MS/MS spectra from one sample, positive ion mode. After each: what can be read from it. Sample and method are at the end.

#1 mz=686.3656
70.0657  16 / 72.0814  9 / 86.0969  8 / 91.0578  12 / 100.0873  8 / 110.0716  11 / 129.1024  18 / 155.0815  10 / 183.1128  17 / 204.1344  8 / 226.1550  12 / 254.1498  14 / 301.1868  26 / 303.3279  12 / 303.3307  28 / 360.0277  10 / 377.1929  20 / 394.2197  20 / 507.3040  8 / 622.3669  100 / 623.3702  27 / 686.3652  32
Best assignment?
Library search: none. Ranked ion formulas (unconfirmed): C34H49FN7O7+ (85% of fragment height). If right, neutral C34H48FN7O7, [M+H]+. Assuming C34H49FN7O7+: main product ions: 507.3040 C31H40FN2O3+, 394.2197 C25H29FNO2+, 377.1929 C25H26FO2+, 254.1498 C12H20N3O3+, 226.1550 C11H20N3O2+, 204.1344 C8H18N3O3+, 183.1128 C9H15N2O2+, 155.0815 C7H11N2O2+, 110.0716 C5H8N3+, 100.0873 C4H10N3+, 86.0969 C5H12N+, 72.0814 C4H10N+, 70.0657 C4H8N+. Elutes at 6.1 min.

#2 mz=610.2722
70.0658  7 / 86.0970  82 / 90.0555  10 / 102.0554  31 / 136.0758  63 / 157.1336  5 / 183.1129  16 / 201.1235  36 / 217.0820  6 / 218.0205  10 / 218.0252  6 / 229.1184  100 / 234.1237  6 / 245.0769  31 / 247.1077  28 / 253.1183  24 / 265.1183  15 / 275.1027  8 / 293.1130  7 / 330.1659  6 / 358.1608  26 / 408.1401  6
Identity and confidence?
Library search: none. No confident formula. Fragments with one fitting formula: 157.1336 C8H17N2O+, 136.0758 C8H10NO+, 102.0554 C4H8NO2+, 90.0555 C3H8NO2+, 86.0970 C5H12N+, 70.0658 C4H8N+. Elutes at 6.2 min.

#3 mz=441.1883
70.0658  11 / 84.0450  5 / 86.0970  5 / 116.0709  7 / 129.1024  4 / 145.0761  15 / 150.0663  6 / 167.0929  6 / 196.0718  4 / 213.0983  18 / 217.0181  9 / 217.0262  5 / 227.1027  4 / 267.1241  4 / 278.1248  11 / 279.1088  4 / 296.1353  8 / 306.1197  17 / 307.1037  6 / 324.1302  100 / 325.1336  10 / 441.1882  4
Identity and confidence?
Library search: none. No confident formula. Fragments with one fitting formula: 167.0929 C7H11N4O+, 150.0663 C7H8N3O+, 145.0761 C9H9N2+, 116.0709 C5H10NO2+, 70.0658 C4H8N+. Elutes at 6.2 min.

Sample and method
Organism: Vipera
MS platform: Q Exactive HF
Preparation in this study: Venom samples analysed native or reduced with TCEP; top-down LC-MS/MS on Q Exactive HF.
Material: venom
Treatment: reduced with TCEP
Project: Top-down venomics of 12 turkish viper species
